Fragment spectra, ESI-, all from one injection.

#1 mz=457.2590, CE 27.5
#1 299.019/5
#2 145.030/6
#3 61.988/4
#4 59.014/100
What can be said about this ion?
Low-mass fragments fit 59.014 C2H3O2-. Tentative formulas, best first: C27H37O6- (59% of fragment height).

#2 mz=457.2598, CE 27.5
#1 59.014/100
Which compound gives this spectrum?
Best ion formula, uncertain: C27H37O6-. Confidence 0.81.
Peaks:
- 59.014 C2H3O2-

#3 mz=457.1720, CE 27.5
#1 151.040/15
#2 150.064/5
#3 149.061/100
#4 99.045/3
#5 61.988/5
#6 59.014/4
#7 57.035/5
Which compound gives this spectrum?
[M-H]- of C21H30O11; a weak lead is C=CCc1ccc(OC2OC(COC3OC(C)C(O)C(O)C3O)C(O)C(O)C2O)c(O)c1 or something close to it. Likely class: Organooxygen compounds. Confidence 0.51.
Peaks:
- 151.040 C8H7O3-
- 149.061 C9H9O2-
- 57.035 C3H5O-
Chance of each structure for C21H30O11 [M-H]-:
- C=CCc1ccc(OC2OC(COC3OC(C)C(O)C(O)C3O)C(O)C(O)C2O)c(O)c1: 21%
- C=CCc1ccc(O)c(OC2OC(COC3OC(C)C(O)C(O)C3O)C(O)C(O)C2O)c1: 6%
- none of these: 73%

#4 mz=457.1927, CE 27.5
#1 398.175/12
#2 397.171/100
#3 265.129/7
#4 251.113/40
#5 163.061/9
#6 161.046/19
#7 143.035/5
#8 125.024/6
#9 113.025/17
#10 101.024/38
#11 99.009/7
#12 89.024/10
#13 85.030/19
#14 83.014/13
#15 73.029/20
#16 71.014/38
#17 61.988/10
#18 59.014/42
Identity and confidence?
C18H33O13-; most likely C16H30O11 as [M+CH3COO]-. No structure assigned. Confidence 0.84.
Peaks:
- 251.113 C10H19O7-
- 163.061 C6H11O5-
- 161.046 C6H9O5-
- 143.035 C6H7O4-
- 125.024 C6H5O3-
- 113.025 C5H5O3-
- 101.024 C4H5O3-
- 99.009 C4H3O3-
- 89.024 C3H5O3-
- 85.030 C4H5O2-
- 83.014 C4H3O2-
- 73.029 C3H5O2-
- 71.014 C3H3O2-
- 59.014 C2H3O2-

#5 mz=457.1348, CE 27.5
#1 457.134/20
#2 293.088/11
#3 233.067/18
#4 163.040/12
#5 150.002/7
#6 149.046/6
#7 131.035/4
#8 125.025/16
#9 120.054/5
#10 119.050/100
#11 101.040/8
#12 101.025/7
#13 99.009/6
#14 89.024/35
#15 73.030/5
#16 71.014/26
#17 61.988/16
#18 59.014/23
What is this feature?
Best ion formula, uncertain: C20H25O12-. Confidence 0.59.
Peaks:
- 457.134 C20H25O12- (precursor)
- 293.088 C11H17O9-
- 233.067 C9H13O7-
- 163.040 C9H7O3-
- 149.046 C5H9O5-
- 131.035 C5H7O4-
- 125.025 C6H5O3-
- 119.050 C8H7O-
- 101.040 C8H5-
- 101.025 C4H5O3-
- 99.009 C4H3O3-
- 89.024 C3H5O3-
- 73.030 C3H5O2-
- 71.014 C3H3O2-
- 59.014 C2H3O2-

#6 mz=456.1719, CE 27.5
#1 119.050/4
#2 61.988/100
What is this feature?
Tentative formulas, best first: C17H30NO13- (100% of fragment height).

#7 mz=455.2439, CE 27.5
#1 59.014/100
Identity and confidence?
Best ion formula, uncertain: C27H35O6-. Confidence 0.61.
Peaks:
- 59.014 C2H3O2-

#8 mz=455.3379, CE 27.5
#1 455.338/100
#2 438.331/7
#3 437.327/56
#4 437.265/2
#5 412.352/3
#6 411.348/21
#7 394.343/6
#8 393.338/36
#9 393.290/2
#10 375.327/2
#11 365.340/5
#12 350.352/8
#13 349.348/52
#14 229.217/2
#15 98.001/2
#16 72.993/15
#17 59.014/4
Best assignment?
C26H47O6-; most likely C26H48O6 as [M-H]-. No structure assigned. Confidence 0.86.
Peaks:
- 455.338 C26H47O6- (precursor)
- 411.348 C25H47O4-
- 393.338 C25H45O3-
- 349.348 C24H45O-
- 72.993 C2HO3-
- 59.014 C2H3O2-

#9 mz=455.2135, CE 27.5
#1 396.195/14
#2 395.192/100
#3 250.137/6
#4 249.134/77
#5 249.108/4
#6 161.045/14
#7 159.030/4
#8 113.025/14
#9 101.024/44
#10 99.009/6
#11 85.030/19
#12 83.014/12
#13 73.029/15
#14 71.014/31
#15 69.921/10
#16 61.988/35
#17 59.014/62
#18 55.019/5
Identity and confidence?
Ion formula C19H35O12-; adduct and structure open. Likely class: Fatty Acyls. Confidence 0.99.
Peaks:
- 249.134 C11H21O6-
- 161.045 C6H9O5-
- 113.025 C5H5O3-
- 101.024 C4H5O3-
- 99.009 C4H3O3-
- 85.030 C4H5O2-
- 83.014 C4H3O2-
- 73.029 C3H5O2-
- 71.014 C3H3O2-
- 59.014 C2H3O2-
- 55.019 C3H3O-

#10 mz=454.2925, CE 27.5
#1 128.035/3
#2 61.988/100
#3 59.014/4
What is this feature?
Best ion formula, uncertain: C23H40N3O6-. Confidence 0.52.
Peaks:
- 59.014 C2H3O2-

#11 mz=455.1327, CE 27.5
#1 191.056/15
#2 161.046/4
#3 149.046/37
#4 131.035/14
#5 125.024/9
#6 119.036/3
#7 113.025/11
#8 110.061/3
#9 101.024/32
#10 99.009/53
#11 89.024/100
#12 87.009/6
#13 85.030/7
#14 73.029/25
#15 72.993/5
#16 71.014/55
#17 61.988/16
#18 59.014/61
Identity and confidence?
Low-mass fragments fit 131.035 C5H7O4-, 125.024 C6H5O3-, 113.025 C5H5O3-, 101.024 C4H5O3-, 99.009 C4H3O3-, 89.024 C3H5O3-, 87.009 C3H3O3-, 85.030 C4H5O2-, 73.029 C3H5O2-, 72.993 C2HO3-, 71.014 C3H3O2-, 59.014 C2H3O2-.

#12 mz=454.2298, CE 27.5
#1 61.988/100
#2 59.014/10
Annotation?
Low-mass fragments fit 59.014 C2H3O2-. Tentative formulas, best first: C19H36NO11- (75% of fragment height).

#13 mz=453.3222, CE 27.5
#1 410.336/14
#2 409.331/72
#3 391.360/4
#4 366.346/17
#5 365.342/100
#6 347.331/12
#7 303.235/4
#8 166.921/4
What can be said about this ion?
C26H45O6-; most likely C26H46O6 as [M-H]-. No structure assigned.

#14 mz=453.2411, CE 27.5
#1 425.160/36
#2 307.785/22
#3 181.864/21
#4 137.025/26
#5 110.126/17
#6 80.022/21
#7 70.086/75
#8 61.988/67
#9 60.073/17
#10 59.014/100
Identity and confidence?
Low-mass fragments fit 137.025 C7H5O3-, 59.014 C2H3O2-.

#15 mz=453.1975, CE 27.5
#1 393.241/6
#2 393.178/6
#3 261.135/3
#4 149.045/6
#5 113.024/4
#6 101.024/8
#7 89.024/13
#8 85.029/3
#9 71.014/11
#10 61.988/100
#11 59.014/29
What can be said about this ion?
Ion formula C19H33O12-; adduct and structure open. Much of the strong signal is not assigned to this ion.

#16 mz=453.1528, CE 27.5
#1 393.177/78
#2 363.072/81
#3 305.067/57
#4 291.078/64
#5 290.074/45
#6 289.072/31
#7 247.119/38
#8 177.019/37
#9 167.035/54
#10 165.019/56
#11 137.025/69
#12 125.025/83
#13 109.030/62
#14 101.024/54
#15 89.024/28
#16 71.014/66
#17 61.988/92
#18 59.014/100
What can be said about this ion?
Low-mass fragments fit 165.019 C8H5O4-, 125.025 C6H5O3-, 109.030 C6H5O2-, 101.024 C4H5O3-, 89.024 C3H5O3-, 71.014 C3H3O2-, 59.014 C2H3O2-.

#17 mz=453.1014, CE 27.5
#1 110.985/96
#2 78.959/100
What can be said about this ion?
Best ion formula, uncertain: C13H26O15P-. Confidence 0.69.
Peaks:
- 110.985 CH4O4P-
- 78.959 O3P-

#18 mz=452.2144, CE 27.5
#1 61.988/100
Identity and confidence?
Tentative formulas, best first: C19H34NO11- (91% of fragment height).

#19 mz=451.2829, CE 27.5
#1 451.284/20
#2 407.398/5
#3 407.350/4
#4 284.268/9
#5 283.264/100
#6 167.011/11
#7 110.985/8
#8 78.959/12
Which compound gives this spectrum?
[M-H]- of C22H45O7P; probably CCCCCCCCCCCCCCCCCC(=O)OCC(O)COP(=O)(O)OC or a near isomer. Likely class: Glycerophospholipids. Confidence 0.71.
Peaks:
- 451.284 C22H44O7P- (precursor)
- 283.264 C18H35O2-
- 167.011 C4H8O5P-
- 110.985 CH4O4P-
- 78.959 O3P-
Chance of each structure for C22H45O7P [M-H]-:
- CCCCCCCCCCCCCCCCCC(=O)OCC(O)COP(=O)(O)OC: 71%
- CCCCCCCCCCCCCCCCCC(=O)OC(CO)COP(=O)(O)OC (in silico): 3%
- none of these: 26%

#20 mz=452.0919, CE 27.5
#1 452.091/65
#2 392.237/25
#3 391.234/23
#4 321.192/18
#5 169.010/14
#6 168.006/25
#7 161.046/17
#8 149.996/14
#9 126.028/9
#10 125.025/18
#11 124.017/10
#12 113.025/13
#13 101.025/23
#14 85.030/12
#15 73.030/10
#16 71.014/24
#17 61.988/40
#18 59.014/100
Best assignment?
Low-mass fragments fit 125.025 C6H5O3-, 113.025 C5H5O3-, 101.025 C4H5O3-, 85.030 C4H5O2-, 73.030 C3H5O2-, 71.014 C3H3O2-, 59.014 C2H3O2-.

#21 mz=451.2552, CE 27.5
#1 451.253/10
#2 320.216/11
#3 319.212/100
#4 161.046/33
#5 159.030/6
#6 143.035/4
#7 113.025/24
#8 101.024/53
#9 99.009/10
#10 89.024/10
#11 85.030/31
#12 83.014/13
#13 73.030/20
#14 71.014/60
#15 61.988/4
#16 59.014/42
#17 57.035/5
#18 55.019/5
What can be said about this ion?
C21H39O10-; most likely C21H40O10 as [M-H]-. No structure assigned. Likely class: Fatty Acyls. Confidence 0.98.
Peaks:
- 451.253 C21H39O10- (precursor)
- 161.046 C6H9O5-
- 159.030 C6H7O5-
- 143.035 C6H7O4-
- 113.025 C5H5O3-
- 101.024 C4H5O3-
- 99.009 C4H3O3-
- 89.024 C3H5O3-
- 85.030 C4H5O2-
- 83.014 C4H3O2-
- 73.030 C3H5O2-
- 71.014 C3H3O2-
- 59.014 C2H3O2-
- 57.035 C3H5O-
- 55.019 C3H3O-

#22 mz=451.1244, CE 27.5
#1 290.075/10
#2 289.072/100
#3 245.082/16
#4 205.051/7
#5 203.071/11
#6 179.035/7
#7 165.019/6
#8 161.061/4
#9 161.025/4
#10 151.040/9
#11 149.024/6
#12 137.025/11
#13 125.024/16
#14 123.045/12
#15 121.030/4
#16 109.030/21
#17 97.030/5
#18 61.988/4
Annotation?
[M-H]- of C21H24O11; a weak lead is Catechin 7-O-glucopyranoside, OCC1OC(Oc2cc(O)c3c(c2)OC(c2ccc(O)c(O)c2)C(O)C3)C(O)C(O)C1O or something close to it. Likely class: Flavonoids. Confidence 0.52.
Peaks:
- 289.072 C15H13O6-
- 245.082 C14H13O4-
- 205.051 C11H9O4-
- 203.071 C12H11O3-
- 179.035 C9H7O4-
- 165.019 C8H5O4-
- 161.061 C10H9O2-
- 161.025 C9H5O3-
- 151.040 C8H7O3-
- 149.024 C8H5O3-
- 137.025 C7H5O3-
- 125.024 C6H5O3-
- 123.045 C7H7O2-
- 109.030 C6H5O2-
- 97.030 C5H5O2-
Chance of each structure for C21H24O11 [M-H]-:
- Catechin 7-O-glucopyranoside, OCC1OC(Oc2cc(O)c3c(c2)OC(c2ccc(O)c(O)c2)C(O)C3)C(O)C(O)C1O: 38%
- Catechin-5-O-glucoside, OCC1OC(Oc2cc(O)cc3c2CC(O)C(c2ccc(O)c(O)c2)O3)C(O)C(O)C1O: 14%
- none of these: 48%

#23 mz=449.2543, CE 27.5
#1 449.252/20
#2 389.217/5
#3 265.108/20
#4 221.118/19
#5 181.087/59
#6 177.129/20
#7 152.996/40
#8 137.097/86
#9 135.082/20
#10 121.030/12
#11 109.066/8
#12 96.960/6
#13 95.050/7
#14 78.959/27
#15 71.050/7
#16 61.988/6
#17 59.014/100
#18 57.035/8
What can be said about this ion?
Best ion formula, uncertain: C25H37O7-. Confidence 0.83.
Peaks:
- 449.252 C25H37O7- (precursor)
- 265.108 C14H17O5-
- 221.118 C13H17O3-
- 181.087 C10H13O3-
- 177.129 C12H17O-
- 137.097 C9H13O-
- 135.082 C9H11O-
- 121.030 C7H5O2-
- 109.066 C7H9O-
- 95.050 C6H7O-
- 71.050 C4H7O-
- 59.014 C2H3O2-
- 57.035 C3H5O-

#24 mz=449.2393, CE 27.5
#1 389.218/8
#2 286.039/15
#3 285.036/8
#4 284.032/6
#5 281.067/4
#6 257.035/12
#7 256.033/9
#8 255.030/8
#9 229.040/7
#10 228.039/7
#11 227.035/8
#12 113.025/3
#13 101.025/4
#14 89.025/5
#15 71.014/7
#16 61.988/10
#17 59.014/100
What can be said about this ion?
Best ion formula, uncertain: C21H37O10-. This spectrum alone may not be enough to confirm it. Confidence 0.80.
Peaks:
- 389.218 C19H33O8-
- 227.035 C13H7O4-
- 101.025 C4H5O3-
- 89.025 C3H5O3-
- 71.014 C3H3O2-
- 59.014 C2H3O2-

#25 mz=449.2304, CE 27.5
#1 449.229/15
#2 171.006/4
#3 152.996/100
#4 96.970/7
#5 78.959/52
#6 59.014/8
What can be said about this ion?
Tentatively the lipid LPA 18:2;O (C21H39O8P, [M-H]-). Confidence 0.94.
Peaks:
- 449.229 C21H38O8P- (precursor)
- 171.006 C3H8O6P-
- 152.996 C3H6O5P-
- 96.970 H2O4P-
- 78.959 O3P-
- 59.014 C2H3O2-

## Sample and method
Organism listed for the study: Laurus nobilis
Acquired on: Q Exactive
Title: Reference metabolome of Laurus nobilis, several tissues, redundant spectra removed
